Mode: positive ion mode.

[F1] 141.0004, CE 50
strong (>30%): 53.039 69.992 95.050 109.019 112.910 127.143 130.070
Ion formula C6H5O2S+; adduct and structure open. This ion alone may not settle the call. Much of the strong signal is not assigned to this ion. RT 31 s.

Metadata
Mass spectrometer: Thermo Q Exactive HF hybrid Orbitrap
Run details: run type: pooled QC; material: Phytoplankton
Data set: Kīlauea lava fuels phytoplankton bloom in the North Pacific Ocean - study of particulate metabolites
